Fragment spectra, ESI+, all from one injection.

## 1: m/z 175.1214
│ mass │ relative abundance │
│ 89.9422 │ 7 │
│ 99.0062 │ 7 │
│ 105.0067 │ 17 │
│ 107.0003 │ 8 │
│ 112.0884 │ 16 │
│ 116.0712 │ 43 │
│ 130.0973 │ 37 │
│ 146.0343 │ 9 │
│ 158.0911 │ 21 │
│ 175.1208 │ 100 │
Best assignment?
Fragments with one fitting formula: 116.0712 C5H10NO2+. RT = 14 s

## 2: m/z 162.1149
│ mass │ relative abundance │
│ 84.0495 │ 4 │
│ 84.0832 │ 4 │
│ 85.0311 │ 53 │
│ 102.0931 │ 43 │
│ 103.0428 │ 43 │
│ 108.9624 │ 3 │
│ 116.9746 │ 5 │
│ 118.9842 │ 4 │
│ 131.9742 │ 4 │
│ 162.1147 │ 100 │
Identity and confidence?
Precursor loses C2H4O2 to 102.0931. Fragments with one fitting formula: 102.0931 C5H12NO+. RT = 16 s

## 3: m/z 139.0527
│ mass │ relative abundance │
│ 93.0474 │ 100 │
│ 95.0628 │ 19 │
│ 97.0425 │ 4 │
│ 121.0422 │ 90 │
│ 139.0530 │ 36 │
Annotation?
Ranked ion formulas (unconfirmed): C4H12O3P+ (score 0.50, explains 89%). Precursor loses H2O to 121.0422, CO2 to 95.0628, CH2O2 to 93.0474. RT = 17 s

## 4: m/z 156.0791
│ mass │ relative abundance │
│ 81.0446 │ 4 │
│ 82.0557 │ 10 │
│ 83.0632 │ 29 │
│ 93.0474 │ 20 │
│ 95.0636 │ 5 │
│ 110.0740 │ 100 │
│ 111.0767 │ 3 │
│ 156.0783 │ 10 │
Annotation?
Ranked ion formulas (unconfirmed): C4H15NO3P+ (score 0.31, explains 52%). Precursor loses CH2O2 to 110.0740. RT = 18 s

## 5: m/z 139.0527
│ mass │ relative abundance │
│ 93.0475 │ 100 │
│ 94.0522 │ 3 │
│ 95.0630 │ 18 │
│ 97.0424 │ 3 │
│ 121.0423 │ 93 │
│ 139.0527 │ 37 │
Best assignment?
Ranked ion formulas (unconfirmed): C4H12O3P+ (score 0.54, explains 88%). The first would be C4H11O3P as [M+H]+. Precursor loses H2O to 121.0423, CO2 to 95.0630, CH2O2 to 93.0475. RT = 18 s

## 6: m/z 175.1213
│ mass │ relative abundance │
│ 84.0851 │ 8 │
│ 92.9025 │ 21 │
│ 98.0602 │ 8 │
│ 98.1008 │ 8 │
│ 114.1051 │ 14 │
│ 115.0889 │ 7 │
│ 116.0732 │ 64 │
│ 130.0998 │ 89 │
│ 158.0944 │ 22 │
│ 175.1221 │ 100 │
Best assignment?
Precursor loses NH3 to 158.0944, CH3NO to 130.0998. RT = 19 s

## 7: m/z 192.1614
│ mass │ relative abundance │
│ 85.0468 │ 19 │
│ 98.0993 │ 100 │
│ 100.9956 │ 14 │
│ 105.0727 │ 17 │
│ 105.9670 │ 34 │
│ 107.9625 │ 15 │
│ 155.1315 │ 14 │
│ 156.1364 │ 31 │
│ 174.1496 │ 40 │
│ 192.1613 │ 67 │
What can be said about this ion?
Ion formula probably C9H22NO3+. Some main peaks are unassigned, so the spectrum may be mixed. RT = 19 s

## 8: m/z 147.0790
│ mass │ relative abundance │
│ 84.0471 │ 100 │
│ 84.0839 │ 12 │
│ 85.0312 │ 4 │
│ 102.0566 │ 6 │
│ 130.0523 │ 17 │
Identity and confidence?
Precursor loses NH3 to 130.0523. Fragments with one fitting formula: 102.0566 C4H8NO2+. RT = 20 s

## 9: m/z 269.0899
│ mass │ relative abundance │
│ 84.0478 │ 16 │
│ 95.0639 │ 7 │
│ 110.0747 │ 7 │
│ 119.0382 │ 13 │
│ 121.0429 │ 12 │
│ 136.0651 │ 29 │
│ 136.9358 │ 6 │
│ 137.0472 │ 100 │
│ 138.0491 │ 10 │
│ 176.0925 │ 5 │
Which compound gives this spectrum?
C10H13N4O5+; most likely C10H12N4O5 as [M+H]+. No structure assigned. Class: Purine nucleosides. RT = 21 s.
Candidates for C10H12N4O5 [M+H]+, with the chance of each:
  0.30 Allopurinol riboside, OCC1OC(n2ncc3c(O)ncnc32)C(O)C1O
  0.07 Inosine, O=c1nc[nH]c2c1ncn2C1OC(CO)C(O)C1O
  0.63 something else

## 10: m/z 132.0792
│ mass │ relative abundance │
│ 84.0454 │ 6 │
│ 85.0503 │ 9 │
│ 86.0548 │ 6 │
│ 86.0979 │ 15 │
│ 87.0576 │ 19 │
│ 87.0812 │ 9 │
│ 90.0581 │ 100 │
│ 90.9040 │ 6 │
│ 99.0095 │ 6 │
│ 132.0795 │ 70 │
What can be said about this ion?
Precursor loses CH3NO to 87.0576. Fragments with one fitting formula: 84.0454 C4H6NO+. RT = 21 s

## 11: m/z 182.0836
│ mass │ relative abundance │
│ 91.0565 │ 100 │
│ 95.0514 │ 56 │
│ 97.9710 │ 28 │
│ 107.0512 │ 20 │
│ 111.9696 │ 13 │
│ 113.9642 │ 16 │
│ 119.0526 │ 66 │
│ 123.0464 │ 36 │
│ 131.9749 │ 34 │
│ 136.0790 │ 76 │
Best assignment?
Ranked ion formulas (unconfirmed): C6H16NO3S+ (score 0.54, explains 52%). The first would be C6H15NO3S as [M+H]+. Assuming C6H16NO3S+: assigned ions: 136.0790 C5H14NOS+, 123.0464 C4H11O2S+, 119.0526 C5H11OS+, 107.0512 C4H11OS+, 91.0565 C4H11S+. Precursor loses CH2O2 to 136.0790, C2H5NO2 to 107.0512. RT = 21 s

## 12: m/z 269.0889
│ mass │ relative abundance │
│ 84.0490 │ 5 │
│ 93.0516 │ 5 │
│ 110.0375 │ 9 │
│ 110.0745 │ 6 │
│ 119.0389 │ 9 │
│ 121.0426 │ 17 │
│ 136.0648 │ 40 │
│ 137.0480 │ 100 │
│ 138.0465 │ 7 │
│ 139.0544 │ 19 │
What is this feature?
C10H13N4O5+; most likely C10H12N4O5 as [M+H]+. No structure assigned. A better scan would help confirm this. RT = 22 s.
Candidates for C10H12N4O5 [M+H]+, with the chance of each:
  0.19 Allopurinol riboside, OCC1OC(n2ncc3c(O)ncnc32)C(O)C1O
  0.05 Inosine, O=c1nc[nH]c2c1ncn2C1OC(CO)C(O)C1O
  0.76 something else

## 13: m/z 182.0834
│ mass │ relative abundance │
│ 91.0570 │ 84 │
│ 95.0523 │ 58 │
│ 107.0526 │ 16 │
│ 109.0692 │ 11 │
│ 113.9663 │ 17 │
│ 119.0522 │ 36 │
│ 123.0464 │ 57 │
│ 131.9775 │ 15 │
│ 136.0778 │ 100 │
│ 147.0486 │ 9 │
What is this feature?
Precursor loses CH2O2 to 136.0778, C2H5NO2 to 107.0526. RT = 23 s

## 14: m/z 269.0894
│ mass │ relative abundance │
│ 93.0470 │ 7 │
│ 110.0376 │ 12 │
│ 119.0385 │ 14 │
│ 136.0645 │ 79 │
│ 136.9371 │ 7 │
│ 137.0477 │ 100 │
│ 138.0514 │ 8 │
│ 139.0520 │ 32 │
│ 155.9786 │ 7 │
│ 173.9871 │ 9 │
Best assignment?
C10H13N4O5+; most likely C10H12N4O5 as [M+H]+. No structure assigned. Class: Purine nucleosides. RT = 23 s.
Candidates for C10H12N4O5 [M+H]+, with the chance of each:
  0.26 Allopurinol riboside, OCC1OC(n2ncc3c(O)ncnc32)C(O)C1O
  0.07 Inosine, O=c1nc[nH]c2c1ncn2C1OC(CO)C(O)C1O
  0.67 something else

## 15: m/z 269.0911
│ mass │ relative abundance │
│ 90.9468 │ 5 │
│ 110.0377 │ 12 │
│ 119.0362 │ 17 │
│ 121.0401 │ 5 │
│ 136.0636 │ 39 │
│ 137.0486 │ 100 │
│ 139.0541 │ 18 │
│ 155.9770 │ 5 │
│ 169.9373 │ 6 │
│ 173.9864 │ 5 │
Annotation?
C10H13N4O5+; most likely C10H12N4O5 as [M+H]+. No structure assigned. A better scan would help confirm this. RT = 24 s.
Peak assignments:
  119.0362 C5H3N4+ (loss of C5H10O5)
Candidates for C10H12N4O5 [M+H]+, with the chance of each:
  0.19 Allopurinol riboside, OCC1OC(n2ncc3c(O)ncnc32)C(O)C1O
  0.05 Inosine, O=c1nc[nH]c2c1ncn2C1OC(CO)C(O)C1O
  0.76 something else

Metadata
Organism or sample type: Mus musculus
Mass spectrometer: maXis
Preparation in this study: Tissue homogenized with a bead in 50% methanol (aqueous), then 3:1 dichloromethane:methanol (organic). Kinetex C8 column, water/acetonitrile with 0.1% formic acid, maXis Impact HD QTOF, positive mode, data-dependent MS/MS.
Material: ear tissue
Dataset: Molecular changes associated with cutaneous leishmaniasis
